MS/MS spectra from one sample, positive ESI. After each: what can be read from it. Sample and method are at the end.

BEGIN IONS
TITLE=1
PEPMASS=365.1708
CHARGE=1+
120.0810 2 C8H10N+
164.0710 2 C9H10NO2+
173.0965 2 C12H13O+
175.0756 2
185.0967 2 C13H13O+
201.0913 2
213.0914 2 C14H13O2+
215.1071 3 C14H15O2+
227.1071 2 C15H15O2+
229.0864 2
231.1014 3 C14H15O3+
241.0864 2 C15H13O3+
259.0968 2 C15H15O4+
273.1121 3 C16H17O4+ loss of C2H8N2O2
274.1313 2
287.1403 2 C16H19N2O3+ loss of C2H6O3
301.1051 4
301.1442 2
303.1351 2
315.0980 3
315.1342 9 C17H19N2O4+ loss of CH6O2
319.1178 3 C17H19O6+ loss of CH6N2
329.1024 3
333.1096 9
333.1445 9 C17H21N2O5+ loss of CH4O
347.1237 8
347.1609 45 C18H23N2O5+ loss of H2O
365.1714 100 precursor
END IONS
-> Best ion formula, uncertain: C18H25N2O6+. The call may need more than this one scan. (p = 0.73). tR 9.2 min.

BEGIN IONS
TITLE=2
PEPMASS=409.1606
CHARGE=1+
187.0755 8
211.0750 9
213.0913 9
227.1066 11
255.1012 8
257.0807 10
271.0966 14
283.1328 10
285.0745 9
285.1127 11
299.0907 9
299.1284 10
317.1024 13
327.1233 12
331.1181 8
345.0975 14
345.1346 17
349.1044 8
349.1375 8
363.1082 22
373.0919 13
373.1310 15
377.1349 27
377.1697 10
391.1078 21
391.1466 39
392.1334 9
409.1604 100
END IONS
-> Reads as metal adduct ion. (p = 0.65). tR 9.3 min.

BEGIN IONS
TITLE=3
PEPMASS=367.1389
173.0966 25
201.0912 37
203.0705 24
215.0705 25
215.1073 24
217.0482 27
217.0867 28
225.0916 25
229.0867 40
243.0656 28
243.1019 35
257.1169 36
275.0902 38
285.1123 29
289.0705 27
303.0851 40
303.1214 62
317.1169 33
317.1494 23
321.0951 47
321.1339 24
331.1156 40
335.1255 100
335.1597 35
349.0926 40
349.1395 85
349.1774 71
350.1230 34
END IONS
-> Best ion formula, uncertain: C18H23O8+. tR 9.3 min.

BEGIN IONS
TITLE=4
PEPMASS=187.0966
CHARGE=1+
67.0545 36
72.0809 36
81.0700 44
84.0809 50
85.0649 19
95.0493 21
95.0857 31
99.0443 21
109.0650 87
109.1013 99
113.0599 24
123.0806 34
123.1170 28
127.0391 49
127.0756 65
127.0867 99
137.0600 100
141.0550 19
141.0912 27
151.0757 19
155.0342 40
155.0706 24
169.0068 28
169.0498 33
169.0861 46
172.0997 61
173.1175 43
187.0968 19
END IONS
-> Mass differences fit H2O to 169.0861, CH2O2 to 141.0912, C2H4O2 to 127.0756, CH2O2 + H2O to 123.0806. Small ions: 169.0861 C9H13O3+, 155.0706 C8H11O3+, 141.0912 C8H13O2+, 141.0550 C7H9O3+, 127.0867 C6H11N2O+, 127.0756 C7H11O2+, 127.0391 C6H7O3+, 123.0806 C8H11O+, 113.0599 C6H9O2+, 109.1013 C8H13+, 109.0650 C7H9O+, 99.0443 C5H7O2+, 95.0857 C7H11+, 95.0493 C6H7O+, 85.0649 C5H9O+, 84.0809 C5H10N+, 81.0700 C6H9+, 67.0545 C5H7+. Often a marker: 84.0809 (lysine or pipecolate immonium); isomers are possible. Formula: undetermined. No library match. tR 9.2 min.

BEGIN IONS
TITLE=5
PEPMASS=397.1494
187.0751 32 C12H11O2+
201.0912 34 C13H13O2+
215.1068 34 C14H15O2+
227.1065 33 C15H15O2+
241.0862 35
241.1226 34 C16H17O2+
243.1018 31 C15H15O3+
245.0806 42 C14H13O4+
245.1173 41 C15H17O3+
259.0968 55 C15H15O4+
273.0763 52
273.1124 51 C16H17O4+
287.0911 34 C16H15O5+
287.1278 29 C17H19O4+
301.1071 45 C17H17O5+ loss of C2H8O4
305.1012 32
315.1230 64 C18H19O5+ loss of CH6O4
333.0957 76
333.1324 72
343.1178 39 C19H19O6+ loss of 3 H2O
347.1253 31
351.1059 90
361.0907 51
361.1292 50 C19H21O7+ loss of 2 H2O
365.1338 82
379.1002 100
379.1462 74
380.1337 40
END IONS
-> Likely formula C19H24O9 ([M+H]+, ion C19H25O9+). (p = 0.96). tR 9.3 min.

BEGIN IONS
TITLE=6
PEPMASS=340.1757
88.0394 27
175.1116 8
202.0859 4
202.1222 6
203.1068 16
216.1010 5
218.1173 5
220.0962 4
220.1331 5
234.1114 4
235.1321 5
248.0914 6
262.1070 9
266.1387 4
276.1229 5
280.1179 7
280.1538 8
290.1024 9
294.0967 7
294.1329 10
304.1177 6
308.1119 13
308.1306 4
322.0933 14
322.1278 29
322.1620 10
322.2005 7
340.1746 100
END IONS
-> Best ion formula, uncertain: C17H26NO6+. The call may need more than this one scan. tR 9.2 min.

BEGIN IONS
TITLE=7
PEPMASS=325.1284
84.0446 25
87.0442 42 C4H7O2+
124.0761 27
134.0273 19
144.0657 20
165.0041 100 C4H5O7+
173.0963 20 C12H13O+
177.0910 24 C11H13O2+
182.0305 80
201.0913 20 C13H13O2+
205.0862 22 C12H13O3+
215.1070 24 C14H15O2+
217.1223 19 C14H17O2+
219.1021 21 C13H15O3+
233.0813 23 C13H13O4+ loss of C3H8O3
243.1022 18 C15H15O3+ loss of CH6O4
247.0969 22 C14H15O4+ loss of C2H6O3
261.1115 38 C15H17O4+ loss of CH2O2 + H2O
265.1199 24
275.1048 20
279.0859 21 C14H15O6+ loss of C2H6O
279.1376 21
280.1185 30
289.1049 23
293.1140 62
307.1161 27
307.1303 47
308.1133 41
END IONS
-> Likely formula C16H20O7 ([M+H]+, ion C16H21O7+). A better scan would help confirm this. (p = 0.84). tR 9.2 min.

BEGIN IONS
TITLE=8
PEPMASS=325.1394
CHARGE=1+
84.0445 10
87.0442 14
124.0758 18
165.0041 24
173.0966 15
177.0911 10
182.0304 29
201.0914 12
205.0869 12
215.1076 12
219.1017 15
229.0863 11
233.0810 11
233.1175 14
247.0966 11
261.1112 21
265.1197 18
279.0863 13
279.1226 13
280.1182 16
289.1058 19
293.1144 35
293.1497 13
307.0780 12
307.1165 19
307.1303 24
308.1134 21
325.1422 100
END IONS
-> Mass differences fit NH3 to 308.1134, CH4O to 293.1144, CH3NO to 280.1182. Small ions: 124.0758 C7H10NO+, 87.0442 C4H7O2+, 84.0445 C4H6NO+. Often a marker: 84.0445 (glutamate or glutamine fragment); isomers are possible. Formula: undetermined. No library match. tR 9.3 min.

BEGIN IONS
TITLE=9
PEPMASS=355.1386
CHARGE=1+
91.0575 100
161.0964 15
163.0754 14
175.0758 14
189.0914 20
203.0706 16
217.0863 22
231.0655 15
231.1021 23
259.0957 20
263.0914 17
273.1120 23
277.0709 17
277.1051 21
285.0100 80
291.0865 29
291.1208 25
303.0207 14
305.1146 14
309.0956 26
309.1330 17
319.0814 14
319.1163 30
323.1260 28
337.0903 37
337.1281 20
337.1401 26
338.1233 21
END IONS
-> Best ion formula, uncertain: C17H23O8+. Another ion of the same compound would help confirm this. tR 9.3 min.

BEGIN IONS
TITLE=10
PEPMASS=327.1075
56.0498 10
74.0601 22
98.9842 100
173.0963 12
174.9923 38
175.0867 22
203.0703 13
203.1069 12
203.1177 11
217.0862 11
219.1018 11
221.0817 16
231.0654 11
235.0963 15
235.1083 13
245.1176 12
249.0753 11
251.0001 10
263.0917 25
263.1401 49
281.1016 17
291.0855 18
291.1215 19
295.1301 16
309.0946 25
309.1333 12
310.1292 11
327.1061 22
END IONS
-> Mass differences fit 2 H2O to 291.0855, CH2O2 to 281.1016, CH2O2 + H2O to 263.0917. Small ions: 74.0601 C3H8NO+, 56.0498 C3H6N+. Formula: undetermined. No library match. tR 9.3 min.

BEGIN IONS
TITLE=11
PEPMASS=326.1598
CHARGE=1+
116.0708 9 C5H10NO2+
175.1121 18 C12H15O+
179.1067 8 C11H15O2+
203.1071 25 C13H15O2+
206.0811 7 C11H12NO3+
220.0971 9 C12H14NO3+
234.0756 10
234.1126 7 C13H16NO3+ loss of C3H8O3
248.0919 10 C13H14NO4+ loss of C3H10O2
248.1282 10 C14H18NO3+ loss of C2H6O3
252.0869 8 C12H14NO5+ loss of C4H10O
262.1077 11 C14H16NO4+ loss of C2H8O2
262.1436 7 C15H20NO3+ loss of CH2O2 + H2O
266.1023 12 C13H16NO5+ loss of C3H8O
266.1386 9 C14H20NO4+ loss of C2H4O2
276.0866 11
276.1230 8 C15H18NO4+ loss of CH6O2
280.1177 18 C14H18NO5+ loss of C2H6O
280.1546 13 C15H22NO4+ loss of CH2O2
290.1038 9
290.1389 7 C16H20NO4+ loss of 2 H2O
294.0974 25
294.1342 10 C15H20NO5+ loss of CH4O
308.0770 8
308.1129 47
308.1476 20
308.1856 7
326.1583 100 precursor
END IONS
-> Likely formula C16H23NO6 ([M+H]+, ion C16H24NO6+). A better scan would help confirm this. (p = 0.84). tR 9.2 min.

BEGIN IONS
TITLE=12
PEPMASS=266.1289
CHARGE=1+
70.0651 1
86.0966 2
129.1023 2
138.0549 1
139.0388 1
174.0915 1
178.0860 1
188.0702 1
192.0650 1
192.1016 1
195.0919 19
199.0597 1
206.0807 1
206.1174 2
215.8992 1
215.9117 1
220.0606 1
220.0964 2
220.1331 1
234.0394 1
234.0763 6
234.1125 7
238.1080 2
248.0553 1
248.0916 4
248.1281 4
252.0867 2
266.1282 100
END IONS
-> Small ions: 129.1023 C6H13N2O+, 86.0966 C5H12N+. Formula: undetermined. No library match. tR 9.3 min.

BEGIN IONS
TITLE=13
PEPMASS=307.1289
88.0759 7 C4H10NO+
133.1010 5 C10H13+
137.0461 9
159.0804 7 C11H11O+
173.0965 8 C12H13O+
187.1116 4 C13H15O+
189.0908 4 C12H13O2+
201.0908 6 C13H13O2+
215.0699 5 C13H11O3+ loss of C2H8N2O2
215.1067 7 C14H15O2+ loss of CH4N2O3
219.1013 4 C13H15O3+ loss of C2H4N2O2
229.0852 5
233.0802 5 C13H13O4+ loss of C2H6N2O
243.1010 9
247.1077 5 C13H15N2O3+ loss of C2H4O2
247.1438 4
261.0753 4 C14H13O5+ loss of CH6N2
261.1101 10
261.1259 9
262.1071 4 C14H16NO4+ loss of CH3NO
263.1385 4 C14H19N2O3+ loss of CO2
275.1030 9 C14H15N2O4+ loss of CH4O
275.1387 10
279.1335 5 C14H19N2O4+ loss of CO
289.1207 17
289.1564 13
290.1017 8 C15H16NO5+ loss of NH3
307.1301 100 precursor
END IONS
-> Composition C15H19N2O5+; not identified further. (p = 0.99). tR 9.2 min.

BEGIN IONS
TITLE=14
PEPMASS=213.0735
69.0701 9 C5H9+
83.0856 8 C6H11+
93.0700 7 C7H9+
95.0857 7 C7H11+
97.0649 6 C6H9O+
107.0857 17
109.0650 8 C7H9O+
111.0442 6 C6H7O2+
111.0806 10 C7H11O+
121.1012 7
125.0600 8 C7H9O2+ loss of CH5NaO3
135.0444 7 C8H7O2+ loss of H7NaO3
135.0806 9
139.0393 6 C7H7O3+ loss of CH7NaO2
139.0756 9 C8H11O2+ loss of H3NaO3
149.0963 12
153.0549 77 C8H9O3+ loss of H5NaO2
153.0912 15
167.0705 10
167.1069 7
171.0654 13 C8H11O4+ loss of H3NaO
177.0913 18
177.1639 7
181.0500 15
195.0662 9
195.1020 23
195.1384 9
213.0750 100 precursor
END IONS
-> Likely formula C8H14O5 ([M+Na]+, ion C8H14NaO5+). Another ion of the same compound would help confirm this. (p = 0.89). tR 9.2 min.

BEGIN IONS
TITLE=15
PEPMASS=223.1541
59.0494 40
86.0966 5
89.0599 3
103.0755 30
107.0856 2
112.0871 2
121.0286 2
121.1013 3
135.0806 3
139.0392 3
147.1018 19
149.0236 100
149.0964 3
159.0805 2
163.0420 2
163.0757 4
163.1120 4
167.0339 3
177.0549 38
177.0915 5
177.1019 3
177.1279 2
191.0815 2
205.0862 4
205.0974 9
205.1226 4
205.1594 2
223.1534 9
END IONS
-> Composition C10H23O5+; not identified further. Much of the strong signal is not assigned to this ion. tR 9.2 min.

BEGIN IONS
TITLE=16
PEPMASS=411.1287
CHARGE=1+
199.1123 29 C14H15O+
201.0911 38 C13H13O2+
215.1069 32 C14H15O2+
217.0864 28 C13H13O3+
221.0797 29
229.0860 29 C14H13O3+
231.1016 31 C14H15O3+
243.1018 30 C15H15O3+
255.1008 27
259.0969 38 C15H15O4+
271.0968 30 C16H15O4+
273.1116 29 C16H17O4+
301.1075 46 C17H17O5+
301.1439 28
311.1280 28
315.0861 44 C17H15O6+ loss of C2H8O4
315.1218 28
319.1169 35
329.1388 35
333.0970 42 C17H17O7+ loss of C2H6O3
347.1122 65 C18H19O7+ loss of CH2O2 + H2O
365.1241 41 C18H21O8+ loss of CH2O2
375.1086 54 C19H19O8+ loss of 2 H2O
375.1432 64
379.1127 49
379.1503 49
393.1225 100
393.1678 64
END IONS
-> Likely formula C19H22O10 ([M+H]+, ion C19H23O10+). (p = 0.81). tR 9.3 min.

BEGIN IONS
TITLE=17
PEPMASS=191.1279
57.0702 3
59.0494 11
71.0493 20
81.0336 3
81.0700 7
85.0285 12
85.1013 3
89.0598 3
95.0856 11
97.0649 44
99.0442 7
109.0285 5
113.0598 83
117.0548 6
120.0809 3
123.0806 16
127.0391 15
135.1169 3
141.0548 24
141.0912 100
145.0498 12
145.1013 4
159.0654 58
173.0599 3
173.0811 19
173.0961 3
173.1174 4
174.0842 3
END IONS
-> Small ions: 117.0548 C5H9O3+, 71.0493 C4H7O+, 59.0494 C3H7O+. Formula: undetermined. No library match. tR 9.2 min.

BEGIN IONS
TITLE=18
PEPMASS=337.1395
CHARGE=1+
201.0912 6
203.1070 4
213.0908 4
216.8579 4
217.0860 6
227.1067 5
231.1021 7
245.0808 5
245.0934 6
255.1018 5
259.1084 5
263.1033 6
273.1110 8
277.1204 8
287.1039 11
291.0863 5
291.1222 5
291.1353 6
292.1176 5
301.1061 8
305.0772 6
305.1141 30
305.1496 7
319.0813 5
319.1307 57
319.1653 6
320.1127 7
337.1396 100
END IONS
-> Composition C16H21N2O6+; not identified further. tR 9.2 min.

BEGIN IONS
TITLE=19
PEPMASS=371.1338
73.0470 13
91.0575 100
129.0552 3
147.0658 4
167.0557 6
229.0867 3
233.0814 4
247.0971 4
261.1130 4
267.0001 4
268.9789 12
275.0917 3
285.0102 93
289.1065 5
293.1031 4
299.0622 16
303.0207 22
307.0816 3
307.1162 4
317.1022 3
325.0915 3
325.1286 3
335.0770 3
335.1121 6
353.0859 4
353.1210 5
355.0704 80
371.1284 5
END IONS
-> Reads as siloxane background ion. (p = 0.95). tR 9.2 min.

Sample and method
Source given for the study: environmental samples
Method: laboratory 24
Material: algae extract 45% in marine DOM
Extract: PPL solid-phase extraction
Dataset: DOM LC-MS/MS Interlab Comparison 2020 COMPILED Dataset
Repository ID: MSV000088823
